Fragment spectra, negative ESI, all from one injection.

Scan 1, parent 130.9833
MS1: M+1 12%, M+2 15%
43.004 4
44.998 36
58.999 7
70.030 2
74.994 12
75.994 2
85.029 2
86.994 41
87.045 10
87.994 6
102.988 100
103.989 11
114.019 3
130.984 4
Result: Probably not a sample metabolite as such: magnesium adduct ion, MgC2H3O5-. (p = 0.80). Eluted at 39 s. Energy setting: 35.

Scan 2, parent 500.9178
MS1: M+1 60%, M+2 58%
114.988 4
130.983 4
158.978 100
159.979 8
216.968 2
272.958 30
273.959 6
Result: Likely inorganic or metal-containing ion. (p = 0.80). Eluted at 40 s. Energy setting: 35.

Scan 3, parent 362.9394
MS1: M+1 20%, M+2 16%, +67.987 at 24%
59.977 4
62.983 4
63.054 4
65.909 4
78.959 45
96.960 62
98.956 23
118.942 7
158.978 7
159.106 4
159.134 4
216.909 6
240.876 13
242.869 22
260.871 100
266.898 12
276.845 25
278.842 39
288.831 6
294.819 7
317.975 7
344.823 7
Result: Likely inorganic or metal-containing ion. (p = 0.80). Eluted at 43 s. Energy setting: 35.

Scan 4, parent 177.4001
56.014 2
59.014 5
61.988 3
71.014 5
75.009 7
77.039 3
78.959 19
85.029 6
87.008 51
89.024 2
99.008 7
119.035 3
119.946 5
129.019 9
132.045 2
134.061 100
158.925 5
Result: Unknown. Eluted at 47 s. Energy setting: 35.

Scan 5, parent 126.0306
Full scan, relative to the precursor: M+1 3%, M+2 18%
41.014 37
41.998 31 CNO-
55.030 11 C2H3N2-
82.030 46
83.033 2
96.976 1
98.036 3 C3H4N3O-
126.031 100 C4H4N3O2- precursor
Result: C4H4N3O2-; most likely C4H5N3O2 as [M-H]-. No structure assigned. (p = 0.96). Eluted at 51 s. Energy setting: 35.
Ranked candidates for C4H5N3O2 [M-H]-: 6-Azathymine, Cc1n[nH]c(=O)[nH]c1=O 0.12; 2-amino-1-methylimidazole-4,5-dione, CN1C(=N)NC(=O)C1=O 0.09; 5-imino-1-methylimidazolidine-2,4-dione, CN1C(=N)C(=O)NC1=O 0.04; not listed 0.75

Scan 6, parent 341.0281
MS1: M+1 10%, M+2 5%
96.960 100 HO4S-
153.030 9 C6H5N2O3-
243.061 4 C9H11N2O6-
Result: Ion formula probably C9H13N2O10S-. (p = 0.65). Eluted at 59 s. Energy setting: 35.

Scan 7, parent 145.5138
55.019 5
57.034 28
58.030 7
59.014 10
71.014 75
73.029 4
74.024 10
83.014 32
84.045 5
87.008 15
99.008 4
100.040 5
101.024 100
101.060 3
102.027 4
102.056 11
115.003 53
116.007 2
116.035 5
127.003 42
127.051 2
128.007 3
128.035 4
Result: No annotation. Eluted at 59 s. Energy setting: 35.

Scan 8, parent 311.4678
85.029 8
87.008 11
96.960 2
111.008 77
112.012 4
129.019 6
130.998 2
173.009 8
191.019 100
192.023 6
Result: Fragments with one fitting formula: 111.008 C5H3O3-, 87.008 C3H3O3-, 85.029 C4H5O2-. Eluted at 62 s. Energy setting: 35.

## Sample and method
Instrument: Thermo Orbitrap Exploris 480
Run type: pooled QC
Sample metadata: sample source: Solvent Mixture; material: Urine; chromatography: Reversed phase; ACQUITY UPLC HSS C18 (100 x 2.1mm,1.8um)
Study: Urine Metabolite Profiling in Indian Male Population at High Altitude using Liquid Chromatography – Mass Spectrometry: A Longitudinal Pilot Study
